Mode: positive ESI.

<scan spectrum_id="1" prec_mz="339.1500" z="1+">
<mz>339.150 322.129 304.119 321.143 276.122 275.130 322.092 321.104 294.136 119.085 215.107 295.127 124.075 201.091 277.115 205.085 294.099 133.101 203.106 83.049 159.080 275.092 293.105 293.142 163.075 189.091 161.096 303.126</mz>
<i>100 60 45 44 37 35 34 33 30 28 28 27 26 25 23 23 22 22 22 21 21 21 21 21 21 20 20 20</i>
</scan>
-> By mass alone: 133.101 C10H13+, 119.085 C9H11+, 83.049 C5H7O+. Observed at 3.3 min.

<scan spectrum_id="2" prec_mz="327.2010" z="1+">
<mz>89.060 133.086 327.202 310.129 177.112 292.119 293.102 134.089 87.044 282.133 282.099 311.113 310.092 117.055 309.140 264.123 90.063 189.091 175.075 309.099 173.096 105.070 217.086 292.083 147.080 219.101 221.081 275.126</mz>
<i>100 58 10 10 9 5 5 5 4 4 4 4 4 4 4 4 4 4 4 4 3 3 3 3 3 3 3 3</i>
<label>"C4H9O2+" "C6H13O3+" "C14H31O8+ precursor" "" "C8H17O4+" "" "" "" "C4H7O2+" "" "" "" "" "C5H9O3+" "" "" "" "" "" "" "" "" "" "" "" "" "" ""</label>
</scan>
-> [M+H]+ of C14H30O8; a weak lead is heptaethylene glycol, OCCOCCOCCOCCOCCOCCOCCO or something close to it. Observed at 3.3 min.
Possible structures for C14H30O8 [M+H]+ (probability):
- 13% heptaethylene glycol, OCCOCCOCCOCCOCCOCCOCCO
- 87% none of these

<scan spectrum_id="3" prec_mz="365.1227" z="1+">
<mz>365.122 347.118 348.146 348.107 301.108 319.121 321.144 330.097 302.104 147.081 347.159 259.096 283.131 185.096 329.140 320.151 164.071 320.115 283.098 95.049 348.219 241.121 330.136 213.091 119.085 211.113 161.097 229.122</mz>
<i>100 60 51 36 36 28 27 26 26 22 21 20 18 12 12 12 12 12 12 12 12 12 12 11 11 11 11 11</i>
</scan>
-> Best ion formula, uncertain: C18H21O8+. Observed at 3.3 min.

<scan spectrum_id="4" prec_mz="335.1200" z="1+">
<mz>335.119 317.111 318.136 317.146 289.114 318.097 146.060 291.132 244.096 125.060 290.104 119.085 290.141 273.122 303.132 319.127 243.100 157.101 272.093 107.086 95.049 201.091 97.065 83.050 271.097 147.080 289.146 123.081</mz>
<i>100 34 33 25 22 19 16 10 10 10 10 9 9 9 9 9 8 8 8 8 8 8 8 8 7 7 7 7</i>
<label>"C17H17F2N2O3+ precursor" "C17H15F2N2O2+ loss of H2O" "" "" "C16H15F2N2O+ loss of CH2O2" "" "C9H8NO+" "" "C14H14NO3+ loss of C3H3F2N" "C7H9O2+" "" "C9H11+" "" "C15H17N2O3+ loss of C2F2" "" "" "" "C12H13+" "" "" "C6H7O+" "C13H13O2+" "C6H9O+" "C5H7O+" "" "C10H11O+" "" "C8H11O+"</label>
</scan>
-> Best ion formula, uncertain: C17H17F2N2O3+. Observed at 3.2 min.

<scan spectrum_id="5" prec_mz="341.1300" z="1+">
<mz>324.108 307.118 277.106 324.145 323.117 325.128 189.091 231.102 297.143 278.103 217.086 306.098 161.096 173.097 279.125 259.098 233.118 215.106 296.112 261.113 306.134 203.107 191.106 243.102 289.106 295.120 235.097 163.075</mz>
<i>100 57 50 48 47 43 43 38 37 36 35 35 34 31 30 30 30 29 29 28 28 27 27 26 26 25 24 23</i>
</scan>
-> Reads as calcium adduct ion (CaC12H29O6S+). Observed at 3.3 min.

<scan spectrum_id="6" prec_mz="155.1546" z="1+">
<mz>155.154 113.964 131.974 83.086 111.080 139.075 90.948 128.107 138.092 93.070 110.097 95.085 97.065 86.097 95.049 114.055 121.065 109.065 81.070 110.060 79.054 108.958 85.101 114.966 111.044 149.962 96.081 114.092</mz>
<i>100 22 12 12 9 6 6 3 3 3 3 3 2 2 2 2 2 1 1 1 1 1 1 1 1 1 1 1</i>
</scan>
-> Neutral losses: C2H7N to 110.097. By mass alone: 110.097 C7H12N+, 95.085 C7H11+, 86.097 C5H12N+, 83.086 C6H11+, 81.070 C6H9+. Observed at 3.2 min.

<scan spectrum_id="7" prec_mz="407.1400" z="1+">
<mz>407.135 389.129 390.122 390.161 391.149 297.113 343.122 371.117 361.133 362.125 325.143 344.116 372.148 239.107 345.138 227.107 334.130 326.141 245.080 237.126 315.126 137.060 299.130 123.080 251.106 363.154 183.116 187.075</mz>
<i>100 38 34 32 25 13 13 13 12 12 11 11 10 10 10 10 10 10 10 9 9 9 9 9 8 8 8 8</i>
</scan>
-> Unassigned. Observed at 3.2 min.

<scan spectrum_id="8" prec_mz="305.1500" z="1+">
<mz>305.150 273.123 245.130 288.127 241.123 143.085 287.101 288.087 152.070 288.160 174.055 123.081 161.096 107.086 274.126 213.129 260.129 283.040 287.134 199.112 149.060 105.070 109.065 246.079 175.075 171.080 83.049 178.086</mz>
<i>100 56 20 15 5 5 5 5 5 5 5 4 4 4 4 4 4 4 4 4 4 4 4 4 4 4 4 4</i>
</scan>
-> Neutral losses: CH4O to 273.123, C2H4O2 to 245.130. By mass alone: 152.070 C8H10NO2+, 143.085 C11H11+, 123.081 C8H11O+, 109.065 C7H9O+, 107.086 C8H11+, 105.070 C8H9+, 83.049 C5H7O+. Observed at 3.3 min.

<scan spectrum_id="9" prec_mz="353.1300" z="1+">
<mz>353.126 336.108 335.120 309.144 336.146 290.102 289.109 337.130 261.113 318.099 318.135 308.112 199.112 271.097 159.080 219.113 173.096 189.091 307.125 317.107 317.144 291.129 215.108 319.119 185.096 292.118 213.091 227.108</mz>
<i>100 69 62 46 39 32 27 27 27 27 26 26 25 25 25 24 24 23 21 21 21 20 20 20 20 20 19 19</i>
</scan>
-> Neutral losses: H2O to 335.120, CH2O2 to 307.125. Observed at 3.2 min.

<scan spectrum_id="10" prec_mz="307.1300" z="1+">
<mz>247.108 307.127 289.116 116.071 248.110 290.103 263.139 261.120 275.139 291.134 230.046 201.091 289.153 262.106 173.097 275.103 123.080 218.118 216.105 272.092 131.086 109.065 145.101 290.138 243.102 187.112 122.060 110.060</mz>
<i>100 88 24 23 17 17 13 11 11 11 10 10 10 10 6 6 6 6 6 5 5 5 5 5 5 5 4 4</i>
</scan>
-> By mass alone: 145.101 C11H13+, 131.086 C10H11+, 123.080 C8H11O+, 116.071 C5H10NO2+, 109.065 C7H9O+. Observed at 3.3 min.

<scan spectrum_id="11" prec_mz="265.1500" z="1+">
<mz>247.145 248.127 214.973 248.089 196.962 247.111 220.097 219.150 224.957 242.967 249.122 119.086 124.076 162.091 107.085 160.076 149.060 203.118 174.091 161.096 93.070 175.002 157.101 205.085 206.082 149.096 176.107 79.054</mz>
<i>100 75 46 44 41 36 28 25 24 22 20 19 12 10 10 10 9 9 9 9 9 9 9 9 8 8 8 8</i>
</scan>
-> Unassigned. Observed at 3.1 min.

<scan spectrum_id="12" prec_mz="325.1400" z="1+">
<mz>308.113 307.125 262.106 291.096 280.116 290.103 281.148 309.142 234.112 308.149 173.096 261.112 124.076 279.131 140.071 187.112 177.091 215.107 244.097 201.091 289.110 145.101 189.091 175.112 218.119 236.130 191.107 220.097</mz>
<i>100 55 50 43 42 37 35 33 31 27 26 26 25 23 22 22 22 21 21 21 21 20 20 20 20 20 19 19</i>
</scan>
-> Reads as calcium adduct ion (CaC12H26N2O4Na+). Observed at 3.3 min.

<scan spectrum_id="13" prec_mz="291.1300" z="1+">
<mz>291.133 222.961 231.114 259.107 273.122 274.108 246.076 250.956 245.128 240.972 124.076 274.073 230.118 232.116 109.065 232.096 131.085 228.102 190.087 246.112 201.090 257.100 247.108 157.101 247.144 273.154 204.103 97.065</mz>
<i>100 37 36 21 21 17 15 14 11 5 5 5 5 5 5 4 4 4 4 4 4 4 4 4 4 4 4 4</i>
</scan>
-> By mass alone: 131.085 C10H11+, 124.076 C7H10NO+, 109.065 C7H9O+, 97.065 C6H9O+. Observed at 3.1 min.

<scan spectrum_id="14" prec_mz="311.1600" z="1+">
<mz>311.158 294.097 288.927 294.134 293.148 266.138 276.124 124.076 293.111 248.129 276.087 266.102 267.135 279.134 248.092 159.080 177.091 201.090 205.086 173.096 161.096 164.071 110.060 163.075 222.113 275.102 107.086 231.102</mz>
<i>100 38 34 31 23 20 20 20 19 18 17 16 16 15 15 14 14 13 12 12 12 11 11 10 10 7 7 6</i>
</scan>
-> Neutral losses: NH3 to 294.134, CH4O to 279.134, H2O + NH3 to 276.124, C2H7N to 266.102. By mass alone: 124.076 C7H10NO+, 110.060 C6H8NO+, 107.086 C8H11+. Observed at 3.3 min.

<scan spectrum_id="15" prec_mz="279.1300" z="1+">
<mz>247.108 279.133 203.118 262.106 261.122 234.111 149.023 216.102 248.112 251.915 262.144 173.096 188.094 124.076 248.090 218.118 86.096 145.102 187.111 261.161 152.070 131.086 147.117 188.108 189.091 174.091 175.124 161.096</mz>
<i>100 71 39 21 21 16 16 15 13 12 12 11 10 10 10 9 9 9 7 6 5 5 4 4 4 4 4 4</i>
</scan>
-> By mass alone: 124.076 C7H10NO+, 86.096 C5H12N+. Observed at 3.3 min.

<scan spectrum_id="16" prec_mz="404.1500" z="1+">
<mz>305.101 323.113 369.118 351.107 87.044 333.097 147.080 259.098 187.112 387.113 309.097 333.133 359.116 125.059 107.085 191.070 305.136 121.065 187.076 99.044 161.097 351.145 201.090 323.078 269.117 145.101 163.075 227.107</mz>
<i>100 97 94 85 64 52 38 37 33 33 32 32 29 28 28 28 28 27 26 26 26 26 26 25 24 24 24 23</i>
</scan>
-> By mass alone: 145.101 C11H13+, 121.065 C8H9O+, 107.085 C8H11+, 99.044 C5H7O2+, 87.044 C4H7O2+. Observed at 3.2 min.

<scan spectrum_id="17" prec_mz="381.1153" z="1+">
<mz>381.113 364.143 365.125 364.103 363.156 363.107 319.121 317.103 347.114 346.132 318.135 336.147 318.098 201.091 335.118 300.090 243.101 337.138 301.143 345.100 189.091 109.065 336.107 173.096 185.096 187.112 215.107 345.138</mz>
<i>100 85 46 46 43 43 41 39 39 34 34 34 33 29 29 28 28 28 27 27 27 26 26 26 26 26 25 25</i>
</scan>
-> Neutral losses: HCl to 345.138. By mass alone: 109.065 C7H9O+. Observed at 3.3 min.

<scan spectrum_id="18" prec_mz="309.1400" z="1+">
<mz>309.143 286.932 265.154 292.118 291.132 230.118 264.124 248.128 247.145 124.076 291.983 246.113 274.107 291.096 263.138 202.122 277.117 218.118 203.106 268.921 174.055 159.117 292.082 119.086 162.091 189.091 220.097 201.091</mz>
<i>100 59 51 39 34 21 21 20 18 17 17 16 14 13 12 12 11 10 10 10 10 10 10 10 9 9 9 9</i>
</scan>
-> By mass alone: 124.076 C7H10NO+, 119.086 C9H11+. Observed at 3.2 min.

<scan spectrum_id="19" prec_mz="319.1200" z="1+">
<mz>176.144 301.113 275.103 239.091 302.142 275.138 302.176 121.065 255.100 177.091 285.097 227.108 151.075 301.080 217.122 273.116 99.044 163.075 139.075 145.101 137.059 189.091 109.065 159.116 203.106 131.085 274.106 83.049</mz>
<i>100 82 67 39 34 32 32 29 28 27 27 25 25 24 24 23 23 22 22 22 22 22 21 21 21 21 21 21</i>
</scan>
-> Neutral losses: CH2O2 to 273.116. By mass alone: 159.116 C12H15+, 145.101 C11H13+, 131.085 C10H11+, 121.065 C8H9O+, 109.065 C7H9O+, 99.044 C5H7O2+, 83.049 C5H7O+. Observed at 3.3 min.

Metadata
Source given for the study: environmental samples
Instrument: Q Exactive
Preparation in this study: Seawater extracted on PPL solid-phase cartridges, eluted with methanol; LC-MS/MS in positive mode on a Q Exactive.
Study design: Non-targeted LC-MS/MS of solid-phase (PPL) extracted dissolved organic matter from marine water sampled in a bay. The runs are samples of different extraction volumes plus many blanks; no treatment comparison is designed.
Method: positive mode
Material: seawater dissolved organic matter
Extract: PPL solid-phase extraction
Project: Marine DOM Hawaii K-Bay Survey
Keywords: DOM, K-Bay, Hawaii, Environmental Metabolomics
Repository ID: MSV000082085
